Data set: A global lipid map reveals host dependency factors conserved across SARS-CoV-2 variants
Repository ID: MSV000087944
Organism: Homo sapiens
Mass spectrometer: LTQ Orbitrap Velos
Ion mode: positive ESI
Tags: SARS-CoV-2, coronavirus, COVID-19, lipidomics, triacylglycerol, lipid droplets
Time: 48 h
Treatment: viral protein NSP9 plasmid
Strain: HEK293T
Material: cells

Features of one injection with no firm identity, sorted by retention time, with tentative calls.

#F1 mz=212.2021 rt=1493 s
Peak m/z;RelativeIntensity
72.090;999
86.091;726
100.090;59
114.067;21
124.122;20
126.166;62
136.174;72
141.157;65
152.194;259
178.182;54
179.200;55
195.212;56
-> Ion formula probably C13H26NO+. A better scan would help confirm this. Some main peaks are unassigned, so the spectrum may be mixed.

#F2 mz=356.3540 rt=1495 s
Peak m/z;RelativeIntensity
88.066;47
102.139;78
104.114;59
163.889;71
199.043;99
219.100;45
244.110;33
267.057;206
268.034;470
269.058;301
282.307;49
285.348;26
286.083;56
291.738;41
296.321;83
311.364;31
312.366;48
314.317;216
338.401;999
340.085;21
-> Ion formula probably C22H46NO2+. Some main peaks are unassigned, so the spectrum may be mixed.

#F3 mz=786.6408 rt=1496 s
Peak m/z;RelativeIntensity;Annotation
95.086;32;
97.102;35;
109.102;33;
111.117;22;
184.074;258;C5H15NO4P+
294.317;69;C20H40N+
313.275;73;C19H37O3+
321.317;43;C22H41O+
367.322;136;C23H43O3+
392.295;147;C20H43NO4P+
395.354;999;C25H47O3+
420.327;24;
423.385;109;C27H51O3+
-> A weak lead: PE O-40:2, C45H88NO7P, [M+H]+.

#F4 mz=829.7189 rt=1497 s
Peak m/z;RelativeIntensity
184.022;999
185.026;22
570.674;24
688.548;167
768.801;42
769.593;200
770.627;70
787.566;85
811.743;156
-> Ion formula probably C48H98N2O6P+. A better scan would help confirm this. Some main peaks are unassigned, so the spectrum may be mixed.

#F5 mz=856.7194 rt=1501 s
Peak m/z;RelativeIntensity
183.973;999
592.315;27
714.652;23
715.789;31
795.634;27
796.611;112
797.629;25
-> Ion formula probably C50H99NO7P+. A better scan would help confirm this. Some main peaks are unassigned, so the spectrum may be mixed.

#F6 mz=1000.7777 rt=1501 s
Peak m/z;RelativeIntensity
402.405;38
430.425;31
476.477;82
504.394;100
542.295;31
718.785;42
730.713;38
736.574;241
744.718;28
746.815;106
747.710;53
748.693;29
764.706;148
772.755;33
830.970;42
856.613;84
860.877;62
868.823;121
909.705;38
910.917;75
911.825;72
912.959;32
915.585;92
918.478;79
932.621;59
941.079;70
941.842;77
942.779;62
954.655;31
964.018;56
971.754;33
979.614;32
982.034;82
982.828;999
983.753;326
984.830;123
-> Ion formula probably C60H107NO8P+. A better scan would help confirm this.

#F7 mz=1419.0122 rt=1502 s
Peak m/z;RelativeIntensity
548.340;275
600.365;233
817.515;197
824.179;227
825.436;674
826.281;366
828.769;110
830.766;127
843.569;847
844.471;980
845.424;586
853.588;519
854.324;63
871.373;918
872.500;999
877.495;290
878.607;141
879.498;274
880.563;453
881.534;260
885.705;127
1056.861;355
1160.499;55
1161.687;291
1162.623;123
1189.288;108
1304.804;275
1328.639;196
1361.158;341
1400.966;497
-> Ion formula probably C77H146NO17P2+. Some main peaks are unassigned, so the spectrum may be mixed.

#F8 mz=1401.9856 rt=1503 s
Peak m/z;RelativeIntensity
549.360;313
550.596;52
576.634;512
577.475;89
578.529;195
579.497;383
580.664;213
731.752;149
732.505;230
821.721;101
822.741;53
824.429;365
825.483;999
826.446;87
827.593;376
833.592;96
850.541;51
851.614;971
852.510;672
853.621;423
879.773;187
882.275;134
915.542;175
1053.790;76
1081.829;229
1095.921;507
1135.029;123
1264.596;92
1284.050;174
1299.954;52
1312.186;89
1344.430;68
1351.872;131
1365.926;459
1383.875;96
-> Ion formula probably C77H143O17P2+. This ion alone may not settle the call. Some main peaks are unassigned, so the spectrum may be mixed.

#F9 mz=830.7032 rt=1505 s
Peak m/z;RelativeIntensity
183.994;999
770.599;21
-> Ion formula probably C48H97NO7P+. A better scan would help confirm this.

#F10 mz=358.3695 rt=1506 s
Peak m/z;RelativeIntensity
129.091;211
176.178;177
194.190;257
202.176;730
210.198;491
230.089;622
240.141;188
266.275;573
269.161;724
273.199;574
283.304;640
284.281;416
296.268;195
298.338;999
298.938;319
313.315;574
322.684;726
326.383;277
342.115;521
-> Ion formula probably C22H48NO2+. A better scan would help confirm this.

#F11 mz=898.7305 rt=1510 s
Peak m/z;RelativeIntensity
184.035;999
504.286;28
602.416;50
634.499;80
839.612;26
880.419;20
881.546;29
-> Ion formula probably C52H101NO8P+. A better scan would help confirm this.

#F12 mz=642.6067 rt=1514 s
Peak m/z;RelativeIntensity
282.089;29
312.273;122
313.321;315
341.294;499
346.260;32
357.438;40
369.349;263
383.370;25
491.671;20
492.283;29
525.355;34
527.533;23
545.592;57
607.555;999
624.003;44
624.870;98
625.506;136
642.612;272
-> Ion formula probably C39H80NO5+.

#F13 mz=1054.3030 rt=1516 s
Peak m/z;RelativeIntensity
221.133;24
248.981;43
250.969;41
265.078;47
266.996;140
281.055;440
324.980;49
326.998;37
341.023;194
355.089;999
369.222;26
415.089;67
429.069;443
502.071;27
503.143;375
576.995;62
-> Likely siloxane background ion. A better scan would help confirm this.

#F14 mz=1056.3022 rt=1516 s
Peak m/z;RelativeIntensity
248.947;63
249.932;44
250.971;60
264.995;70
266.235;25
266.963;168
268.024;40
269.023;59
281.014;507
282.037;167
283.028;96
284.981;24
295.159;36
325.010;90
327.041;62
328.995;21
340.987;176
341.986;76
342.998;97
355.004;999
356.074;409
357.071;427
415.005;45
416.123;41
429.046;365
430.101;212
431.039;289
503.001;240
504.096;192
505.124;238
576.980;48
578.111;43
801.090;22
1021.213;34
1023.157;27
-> Likely siloxane background ion. A better scan would help confirm this.

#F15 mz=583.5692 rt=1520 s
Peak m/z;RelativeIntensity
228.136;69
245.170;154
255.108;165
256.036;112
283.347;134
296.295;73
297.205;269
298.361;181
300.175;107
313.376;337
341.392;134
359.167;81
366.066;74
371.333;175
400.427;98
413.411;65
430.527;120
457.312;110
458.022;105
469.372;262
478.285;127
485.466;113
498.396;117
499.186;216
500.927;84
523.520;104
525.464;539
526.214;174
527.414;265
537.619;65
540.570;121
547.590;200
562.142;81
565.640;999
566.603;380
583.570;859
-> The ion is C37H75O4+. A better scan would help confirm this. Some main peaks are unassigned, so the spectrum may be mixed.
